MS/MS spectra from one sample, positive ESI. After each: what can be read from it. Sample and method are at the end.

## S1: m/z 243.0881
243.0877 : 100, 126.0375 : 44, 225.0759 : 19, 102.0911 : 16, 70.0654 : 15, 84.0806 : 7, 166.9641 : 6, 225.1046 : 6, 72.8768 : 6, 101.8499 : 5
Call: By mass alone: 102.0911 C5H12NO+, 84.0806 C5H10N+, 70.0654 C4H8N+. Possible markers: 84.0806 (lysine or pipecolate immonium), 70.0654 (proline immonium). tR 137 s.

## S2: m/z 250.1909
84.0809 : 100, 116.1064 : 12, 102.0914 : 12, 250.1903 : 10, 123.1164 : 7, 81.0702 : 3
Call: Ion C14H24N3O+, likely [M+H]+ of C14H23N3O; structure open. A better scan would help confirm this. Confidence 0.83. tR 138 s.
Possible structures for C14H23N3O [M+H]+ (probability): N-[3-(4-aminobutylamino)propyl]benzamide, NCCCCNCCCNC(=O)c1ccccc1 (in silico): 14%; N-[4-(3-aminopropylamino)butyl]benzamide, NCCCNCCCCNC(=O)c1ccccc1: 3%; other: 83%
Peak formulas, by exact mass: m/z 84.0809 C5H10N+; m/z 102.0914 C5H12NO+; m/z 116.1064 C6H14NO+; m/z 123.1164 C9H15+; m/z 250.1903 C14H24N3O+ (precursor)

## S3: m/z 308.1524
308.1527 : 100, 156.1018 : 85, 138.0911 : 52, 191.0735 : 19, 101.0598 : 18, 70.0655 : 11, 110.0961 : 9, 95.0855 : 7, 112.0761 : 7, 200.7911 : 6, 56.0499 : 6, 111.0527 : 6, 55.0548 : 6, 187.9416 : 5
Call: A weak lead: FA 11:1;O amide of taurine, C13H25NO5S, [M+H]+. A better scan would help confirm this. Confidence 0.50. tR 140 s.
Peak formulas, by exact mass: m/z 55.0548 C4H7+; m/z 56.0499 C3H6N+; m/z 70.0655 C4H8N+; m/z 95.0855 C7H11+; m/z 101.0598 C5H9O2+; m/z 110.0961 C7H12N+; m/z 112.0761 C6H10NO+; m/z 138.0911 C8H12NO+; m/z 156.1018 C8H14NO2+; m/z 191.0735 C8H15O3S+; m/z 308.1527 C13H26NO5S+ (precursor)

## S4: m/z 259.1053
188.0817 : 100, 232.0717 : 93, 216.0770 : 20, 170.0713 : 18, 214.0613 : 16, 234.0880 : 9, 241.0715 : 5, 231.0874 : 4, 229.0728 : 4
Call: The ion is C12H16N2NaO3+. This ion alone may not settle the call. tR 142 s.

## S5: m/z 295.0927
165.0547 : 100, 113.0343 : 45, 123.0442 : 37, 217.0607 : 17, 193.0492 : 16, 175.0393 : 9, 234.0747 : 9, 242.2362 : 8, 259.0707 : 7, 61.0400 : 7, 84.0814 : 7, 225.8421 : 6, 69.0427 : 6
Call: Tentative formulas, best first: C13H15N2O6+ (75% of fragment height). Top candidate: [M+H]+ of C13H14N2O6. Assuming C13H15N2O6+: fragments: 259.0707 C13H11N2O4+, 217.0607 C11H9N2O3+, 193.0492 C10H9O4+, 175.0393 C10H7O3+, 165.0547 C9H9O3+, 123.0442 C7H7O2+, 113.0343 C4H5N2O2+, 84.0814 C5H10N+. tR 145 s.

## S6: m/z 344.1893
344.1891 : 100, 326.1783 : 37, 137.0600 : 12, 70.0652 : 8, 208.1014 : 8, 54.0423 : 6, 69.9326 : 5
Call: Neutral losses: H2O to 326.1783. By mass alone: 137.0600 C8H9O2+, 70.0652 C4H8N+. Possible markers: 70.0652 (proline immonium). Tentative formulas, best first: C17H30NO4S+ (62% of fragment height). tR 146 s.

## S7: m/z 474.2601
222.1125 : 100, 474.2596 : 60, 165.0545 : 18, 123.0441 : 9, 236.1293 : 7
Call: Likely Di-dihydrocaffeoyl spermidine, O=C(CCc1ccc(O)c(O)c1)NCCCCNCCCNC(=O)CCc1ccc(O)c(O)c1 (C25H35N3O6, [M+H]+). Confidence 0.82. tR 146 s.
Possible structures for C25H35N3O6 [M+H]+ (probability): Di-dihydrocaffeoyl spermidine, O=C(CCc1ccc(O)c(O)c1)NCCCCNCCCNC(=O)CCc1ccc(O)c(O)c1: 82%; NCCCCN(CCCNC(=O)CCc1ccc(O)c(O)c1)C(=O)CCc1ccc(O)c(O)c1: 6%; NCCCNCCCCN(C(=O)CCc1ccc(O)c(O)c1)C(=O)CCc1ccc(O)c(O)c1: 3%; NCCCN(CCCCNC(=O)CCc1ccc(O)c(O)c1)C(=O)CCc1ccc(O)c(O)c1: 3%; other: 6%
Peak formulas, by exact mass: m/z 123.0441 C7H7O2+ (piece *Cc1ccc(O)c(O)c1); m/z 165.0545 C9H9O3+ (piece *C(=O)CCc1ccc(O)c(O)c1); m/z 222.1125 C12H16NO3+ (piece *CCCNC(=O)CCc1ccc(O)c(O)c1); m/z 474.2596 C25H36N3O6+ (precursor)

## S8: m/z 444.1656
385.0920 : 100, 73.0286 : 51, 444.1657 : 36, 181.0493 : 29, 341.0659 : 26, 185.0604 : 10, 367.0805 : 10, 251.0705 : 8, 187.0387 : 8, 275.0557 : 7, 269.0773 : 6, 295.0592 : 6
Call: Ion C23H26NO8+, likely [M]+ of C23H26NO8; structure open. Confidence 0.82. tR 147 s.
Possible structures for C23H26NO8 [M]+ (probability): C[N+](C)(C)CCOC(=O)C1C(C(=O)O)=Cc2cc(O)c(O)cc2C1c1ccc(O)c(O)c1 (in silico): 6%; C[N+](C)(C)CCOC(=O)C1C(=Cc2ccc(O)c(O)c2)C(=O)OC1c1ccc(O)c(O)c1 (in silico): 5%; C[N+](C)(C)CCOC(=O)C1c2c(C=CC(=O)O)ccc(O)c2OC1c1ccc(O)c(O)c1 (in silico): 3%; other: 86%
Peak formulas, by exact mass: m/z 73.0286 C3H5O2+; m/z 181.0493 C9H9O4+; m/z 185.0604 C12H9O2+; m/z 187.0387 C11H7O3+; m/z 251.0705 C16H11O3+; m/z 275.0557 C14H11O6+; m/z 295.0592 C17H11O5+; m/z 341.0659 C18H13O7+; m/z 367.0805 C20H15O7+; m/z 385.0920 C20H17O8+; m/z 444.1657 C23H26NO8+ (precursor)

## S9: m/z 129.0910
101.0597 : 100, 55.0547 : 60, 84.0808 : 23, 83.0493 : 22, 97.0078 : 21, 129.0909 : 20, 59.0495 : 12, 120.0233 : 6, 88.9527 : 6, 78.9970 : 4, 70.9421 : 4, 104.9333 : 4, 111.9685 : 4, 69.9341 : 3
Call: Neutral losses: C2H4 to 101.0597, C2H6O to 83.0493. By mass alone: 101.0597 C5H9O2+, 84.0808 C5H10N+, 83.0493 C5H7O+, 59.0495 C3H7O+, 55.0547 C4H7+. Possible markers: 84.0808 (lysine or pipecolate immonium). tR 148 s.

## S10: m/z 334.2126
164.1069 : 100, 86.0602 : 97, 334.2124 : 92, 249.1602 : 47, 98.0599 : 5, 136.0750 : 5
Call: Ion C18H28N3O3+, likely [M+H]+ of C18H27N3O3; structure open. Confidence 0.82. tR 150 s.
Peak formulas, by exact mass: m/z 86.0602 C4H8NO+; m/z 98.0599 C5H8NO+; m/z 136.0750 C8H10NO+; m/z 164.1069 C10H14NO+; m/z 249.1602 C14H21N2O2+; m/z 334.2124 C18H28N3O3+ (precursor)

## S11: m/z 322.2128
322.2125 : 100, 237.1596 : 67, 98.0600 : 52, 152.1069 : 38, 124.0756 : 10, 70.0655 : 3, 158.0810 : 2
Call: Ion C17H28N3O3+, likely [M+H]+ of C17H27N3O3; structure open. Confidence 0.72. tR 150 s.
Peak formulas, by exact mass: m/z 70.0655 C4H8N+; m/z 98.0600 C5H8NO+; m/z 124.0756 C7H10NO+; m/z 152.1069 C9H14NO+; m/z 237.1596 C13H21N2O2+; m/z 322.2125 C17H28N3O3+ (precursor)

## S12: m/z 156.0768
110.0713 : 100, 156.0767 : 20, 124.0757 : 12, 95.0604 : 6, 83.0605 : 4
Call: Likely histidine, NC(Cc1c[nH]cn1)C(=O)O or a close isomer (C6H9N3O2, [M+H]+). Confidence 0.76. tR 150 s.
Possible structures for C6H9N3O2 [M+H]+ (probability): histidine, NC(Cc1c[nH]cn1)C(=O)O: 44%; other: 56%
Peak formulas, by exact mass: m/z 95.0604 C5H7N2+; m/z 110.0713 C5H8N3+; m/z 156.0767 C6H10N3O2+ (precursor)

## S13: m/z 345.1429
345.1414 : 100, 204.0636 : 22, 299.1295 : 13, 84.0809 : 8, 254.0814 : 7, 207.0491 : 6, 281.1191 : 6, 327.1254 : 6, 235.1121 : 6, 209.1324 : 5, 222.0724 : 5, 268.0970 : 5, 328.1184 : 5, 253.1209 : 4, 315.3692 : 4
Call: Ion formula probably C16H22N2NaO5+. This ion alone may not settle the call. tR 152 s.

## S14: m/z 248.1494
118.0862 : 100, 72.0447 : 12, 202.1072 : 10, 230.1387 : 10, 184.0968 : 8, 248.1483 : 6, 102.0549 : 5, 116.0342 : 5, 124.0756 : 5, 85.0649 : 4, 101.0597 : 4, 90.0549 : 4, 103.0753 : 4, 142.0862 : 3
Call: Likely CCOC(=O)CCNC(=O)C(O)C(C)(C)CO (C11H21NO5, [M+H]+). Likely class: Carboxylic acids and derivatives. Confidence 0.74. tR 152 s.
Possible structures for C11H21NO5 [M+H]+ (probability): CCOC(=O)CCNC(=O)C(O)C(C)(C)CO: 74%; other: 26%
Peak formulas, by exact mass: m/z 72.0447 C3H6NO+; m/z 85.0649 C5H9O+; m/z 101.0597 C5H9O2+; m/z 102.0549 C4H8NO2+; m/z 116.0342 C4H6NO3+; m/z 118.0862 C5H12NO2+ (piece *NCCC(=O)OCC); m/z 124.0756 C7H10NO+; m/z 184.0968 C9H14NO3+; m/z 202.1072 C9H16NO4+; m/z 230.1387 C11H20NO4+; m/z 248.1483 C11H22NO5+ (precursor)

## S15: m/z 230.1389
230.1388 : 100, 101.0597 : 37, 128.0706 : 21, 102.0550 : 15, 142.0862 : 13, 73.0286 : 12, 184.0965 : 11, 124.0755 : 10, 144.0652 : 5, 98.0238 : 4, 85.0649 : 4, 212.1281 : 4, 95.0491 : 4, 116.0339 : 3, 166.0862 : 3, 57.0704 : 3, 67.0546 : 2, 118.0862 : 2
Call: Tentatively CCOC(=O)CCNC(=O)C(O)C(C)(C)CO (C11H21NO5, [M+H-H2O]+). Confidence 0.62. tR 153 s.
Possible structures (probability): CCOC(=O)CCNC(=O)C(O)C(C)(C)CO as [M+H-H2O]+: 62%; 2,4-dihydroxy-3,3-dimethyl-N-(3-oxopent-4-enyl)butanamide, C=CC(=O)CCNC(=O)C(O)C(C)(C)CO as [M+H]+: 3%; other: 35%
Peak formulas, by exact mass: m/z 57.0704 C4H9+; m/z 67.0546 C5H7+; m/z 73.0286 C3H5O2+; m/z 85.0649 C5H9O+; m/z 95.0491 C6H7O+; m/z 98.0238 C4H4NO2+; m/z 101.0597 C5H9O2+; m/z 102.0550 C4H8NO2+; m/z 116.0339 C4H6NO3+; m/z 118.0862 C5H12NO2+; m/z 124.0755 C7H10NO+; m/z 128.0706 C6H10NO2+; m/z 142.0862 C7H12NO2+; m/z 144.0652 C6H10NO3+; m/z 166.0862 C9H12NO2+; m/z 184.0965 C9H14NO3+; m/z 212.1281 C11H18NO3+; m/z 230.1388 C11H20NO4+ (precursor)

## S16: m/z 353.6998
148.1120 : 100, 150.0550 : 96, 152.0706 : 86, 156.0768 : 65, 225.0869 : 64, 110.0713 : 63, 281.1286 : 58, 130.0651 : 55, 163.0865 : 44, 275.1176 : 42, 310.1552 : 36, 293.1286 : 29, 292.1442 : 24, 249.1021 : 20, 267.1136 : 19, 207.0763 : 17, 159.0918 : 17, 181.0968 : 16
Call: By mass alone: 152.0706 C8H10NO2+, 148.1120 C10H14N+, 130.0651 C9H8N+, 110.0713 C5H8N3+. Possible markers: 130.0651 (indole methylene), 110.0713 (histidine immonium). tR 154 s.

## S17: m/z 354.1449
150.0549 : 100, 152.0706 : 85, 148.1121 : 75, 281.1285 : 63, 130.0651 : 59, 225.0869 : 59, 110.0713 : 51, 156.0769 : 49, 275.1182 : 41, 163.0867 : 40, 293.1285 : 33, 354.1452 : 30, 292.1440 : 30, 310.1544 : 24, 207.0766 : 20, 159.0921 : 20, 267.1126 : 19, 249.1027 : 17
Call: Tentatively Cc1ncc(CO)c(C2NC(C(=O)O)Cc3c2[nH]c2ccccc32)c1O (C19H19N3O4, [M+H]+). Confidence 0.54. tR 155 s.
Possible structures for C19H19N3O4 [M+H]+ (probability): Cc1ncc(CO)c(C2NC(C(=O)O)Cc3c2[nH]c2ccccc32)c1O: 54%; other: 46%
Peak formulas, by exact mass: m/z 110.0713 C5H8N3+; m/z 130.0651 C9H8N+; m/z 148.1121 C10H14N+; m/z 150.0549 C8H8NO2+; m/z 152.0706 C8H10NO2+; m/z 156.0769 C6H10N3O2+; m/z 159.0921 C10H11N2+; m/z 163.0867 C9H11N2O+; m/z 207.0766 C10H11N2O3+; m/z 225.0869 C10H13N2O4+; m/z 249.1027 C16H13N2O+; m/z 267.1126 C16H15N2O2+; m/z 275.1182 C18H15N2O+; m/z 281.1285 C17H17N2O2+; m/z 292.1440 C18H18N3O+; m/z 293.1285 C18H17N2O2+; m/z 310.1544 C18H20N3O2+; m/z 354.1452 C19H20N3O4+ (precursor)

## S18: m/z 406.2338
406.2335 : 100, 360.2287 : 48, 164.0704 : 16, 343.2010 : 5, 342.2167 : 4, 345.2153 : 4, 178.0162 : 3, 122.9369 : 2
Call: Ion formula probably C21H32N3O5+. Confidence 0.85. tR 159 s.
Peak formulas, by exact mass: m/z 164.0704 C9H10NO2+; m/z 342.2167 C20H28N3O2+; m/z 343.2010 C20H27N2O3+; m/z 360.2287 C20H30N3O3+; m/z 406.2335 C21H32N3O5+ (precursor)

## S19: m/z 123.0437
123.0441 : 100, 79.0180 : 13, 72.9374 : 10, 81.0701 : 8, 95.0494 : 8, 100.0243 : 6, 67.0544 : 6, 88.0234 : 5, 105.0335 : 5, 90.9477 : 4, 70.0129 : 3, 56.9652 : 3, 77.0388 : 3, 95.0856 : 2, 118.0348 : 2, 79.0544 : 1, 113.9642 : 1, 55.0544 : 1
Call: Ion C7H7O2+, likely [M+H]+ of C7H6O2; structure open. tR 160 s.

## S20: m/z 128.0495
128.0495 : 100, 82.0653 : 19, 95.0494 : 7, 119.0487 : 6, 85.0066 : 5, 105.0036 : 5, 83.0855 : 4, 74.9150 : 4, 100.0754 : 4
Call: Ion formula probably C9H6N+. This ion alone may not settle the call. tR 161 s.

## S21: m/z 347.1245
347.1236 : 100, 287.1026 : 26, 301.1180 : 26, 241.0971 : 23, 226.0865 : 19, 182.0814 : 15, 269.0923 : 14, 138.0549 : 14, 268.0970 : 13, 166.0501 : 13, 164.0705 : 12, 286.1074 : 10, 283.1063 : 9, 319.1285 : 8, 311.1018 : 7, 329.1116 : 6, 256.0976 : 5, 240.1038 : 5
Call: Ion C17H19N2O6+, likely [M+H]+ of C17H18N2O6; structure open. Confidence 0.81. tR 162 s.
Peak formulas, by exact mass: m/z 138.0549 C7H8NO2+; m/z 164.0705 C9H10NO2+; m/z 166.0501 C8H8NO3+; m/z 182.0814 C9H12NO3+; m/z 226.0865 C14H12NO2+; m/z 241.0971 C14H13N2O2+; m/z 256.0976 C15H14NO3+; m/z 268.0970 C16H14NO3+; m/z 269.0923 C15H13N2O3+; m/z 286.1074 C16H16NO4+; m/z 287.1026 C15H15N2O4+; m/z 301.1180 C16H17N2O4+; m/z 311.1018 C17H15N2O4+; m/z 319.1285 C16H19N2O5+; m/z 347.1236 C17H19N2O6+ (precursor)

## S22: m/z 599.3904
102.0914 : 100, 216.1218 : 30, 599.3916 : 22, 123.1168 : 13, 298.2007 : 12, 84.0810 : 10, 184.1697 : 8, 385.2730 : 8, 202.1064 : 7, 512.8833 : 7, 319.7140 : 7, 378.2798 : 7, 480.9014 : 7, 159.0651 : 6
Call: By mass alone: 159.0651 C7H11O4+, 123.1168 C9H15+, 102.0914 C5H12NO+, 84.0810 C5H10N+. tR 162 s.

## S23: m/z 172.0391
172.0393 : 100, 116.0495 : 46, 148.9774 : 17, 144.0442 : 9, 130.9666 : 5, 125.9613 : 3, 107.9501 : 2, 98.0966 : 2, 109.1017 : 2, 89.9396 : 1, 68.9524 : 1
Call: Ion formula probably C10H6NO2+. The call may need more than this one scan. Confidence 0.84. tR 162 s.
Peak formulas, by exact mass: m/z 116.0495 C8H6N+; m/z 144.0442 C9H6NO+; m/z 172.0393 C10H6NO2+ (precursor)

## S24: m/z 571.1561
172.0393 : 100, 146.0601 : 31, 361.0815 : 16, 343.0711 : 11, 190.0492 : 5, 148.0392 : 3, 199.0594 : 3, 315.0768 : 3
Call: Tentative formulas, best first: C27H27N2O12+ (95% of fragment height). tR 163 s.

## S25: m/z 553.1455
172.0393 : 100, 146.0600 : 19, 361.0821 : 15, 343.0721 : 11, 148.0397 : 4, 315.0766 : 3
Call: Tentative formulas, best first: C27H25N2O11+ (79% of fragment height). tR 164 s.

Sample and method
Source given for the study: environmental samples
MS platform: Q Exactive
Run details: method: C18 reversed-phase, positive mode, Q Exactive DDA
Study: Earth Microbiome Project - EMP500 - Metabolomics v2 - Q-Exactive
